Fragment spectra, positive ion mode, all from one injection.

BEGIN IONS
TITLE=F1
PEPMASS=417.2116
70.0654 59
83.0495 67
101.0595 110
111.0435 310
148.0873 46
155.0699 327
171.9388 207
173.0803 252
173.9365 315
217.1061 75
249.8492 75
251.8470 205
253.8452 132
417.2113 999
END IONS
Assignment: By mass alone: 155.0699 C8H11O3+, 101.0595 C5H9O2+, 83.0495 C5H7O+, 70.0654 C4H8N+. Possible markers: 70.0654 (proline immonium). Elutes at 7.8 min.

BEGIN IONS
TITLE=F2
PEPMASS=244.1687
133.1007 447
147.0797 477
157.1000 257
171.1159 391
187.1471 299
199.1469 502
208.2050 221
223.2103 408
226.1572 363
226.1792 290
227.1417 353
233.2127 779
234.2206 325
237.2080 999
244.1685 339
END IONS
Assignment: Neutral losses: NH3 to 227.1417, H2O to 226.1572, CH3NO to 199.1469. By mass alone: 171.1159 C13H15+, 133.1007 C10H13+. Elutes at 7.0 min.

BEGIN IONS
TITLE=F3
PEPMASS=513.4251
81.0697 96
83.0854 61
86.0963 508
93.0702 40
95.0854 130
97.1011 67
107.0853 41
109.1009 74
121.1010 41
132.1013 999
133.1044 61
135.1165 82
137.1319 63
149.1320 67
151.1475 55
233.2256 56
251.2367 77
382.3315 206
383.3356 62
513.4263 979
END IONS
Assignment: Likely formula C29H56N2O5 ([M+H]+, ion C29H57N2O5+). Likely class: Carboxylic acids and derivatives. Elutes at 7.5 min.
Fragment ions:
  m/z 513.4263 C29H57N2O5+ (precursor)
  m/z 382.3315 C23H44NO3+ (C6H13NO2 lost)
  m/z 251.2367 C17H31O+
  m/z 233.2256 C17H29+
  m/z 151.1475 C11H19+
  m/z 149.1320 C11H17+
  m/z 137.1319 C10H17+
  m/z 135.1165 C10H15+
  m/z 132.1013 C6H14NO2+
  m/z 121.1010 C9H13+
  m/z 109.1009 C8H13+
  m/z 107.0853 C8H11+
  m/z 97.1011 C7H13+
  m/z 95.0854 C7H11+
  m/z 93.0702 C7H9+
  m/z 86.0963 C5H12N+
  m/z 83.0854 C6H11+
  m/z 81.0697 C6H9+

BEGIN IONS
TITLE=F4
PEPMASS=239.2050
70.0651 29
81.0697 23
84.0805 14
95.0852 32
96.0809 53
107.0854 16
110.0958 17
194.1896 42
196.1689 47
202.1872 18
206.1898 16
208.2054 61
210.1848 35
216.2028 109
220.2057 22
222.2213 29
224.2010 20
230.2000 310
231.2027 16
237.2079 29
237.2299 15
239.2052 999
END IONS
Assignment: Not annotated. Elutes at 6.8 min.

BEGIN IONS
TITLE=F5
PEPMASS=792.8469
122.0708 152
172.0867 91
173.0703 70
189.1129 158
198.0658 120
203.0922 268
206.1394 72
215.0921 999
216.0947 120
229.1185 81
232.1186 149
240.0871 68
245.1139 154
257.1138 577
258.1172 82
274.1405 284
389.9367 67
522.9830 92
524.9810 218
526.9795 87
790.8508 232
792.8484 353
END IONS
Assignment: By mass alone: 172.0867 C10H10N3+, 122.0708 C6H8N3+. Elutes at 6.9 min.

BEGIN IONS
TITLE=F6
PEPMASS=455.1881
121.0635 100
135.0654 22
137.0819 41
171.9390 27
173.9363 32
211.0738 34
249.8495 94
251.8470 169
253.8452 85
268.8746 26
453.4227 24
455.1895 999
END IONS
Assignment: Ion formula C20H32NaO10+; adduct and structure open. Another ion of the same compound would help confirm this. Elutes at 6.9 min.

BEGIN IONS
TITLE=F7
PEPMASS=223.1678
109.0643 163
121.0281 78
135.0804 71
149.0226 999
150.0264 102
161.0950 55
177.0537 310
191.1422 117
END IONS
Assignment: Neutral losses: CH4O to 191.1422. By mass alone: 135.0804 C9H11O+, 109.0643 C7H9O+. Elutes at 8.0 min.

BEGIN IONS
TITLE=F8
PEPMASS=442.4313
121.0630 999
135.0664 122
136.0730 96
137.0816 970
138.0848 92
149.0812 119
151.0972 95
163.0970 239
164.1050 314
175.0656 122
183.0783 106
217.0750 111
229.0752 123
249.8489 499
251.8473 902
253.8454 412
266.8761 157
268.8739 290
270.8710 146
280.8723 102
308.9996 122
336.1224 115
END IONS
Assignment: By mass alone: 135.0664 C6H7N4+. Elutes at 7.1 min.

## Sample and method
Organism: Stylissa (sponge)
Study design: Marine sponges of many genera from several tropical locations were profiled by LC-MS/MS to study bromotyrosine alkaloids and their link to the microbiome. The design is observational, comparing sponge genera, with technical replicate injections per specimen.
Sample: setting: Guam; material: frozen sponge tissue; method: C18 reversed phase, positive ESI, Bruker ImpactII Qq-TOF; extract: dichloromethane-methanol (1:1)
Study: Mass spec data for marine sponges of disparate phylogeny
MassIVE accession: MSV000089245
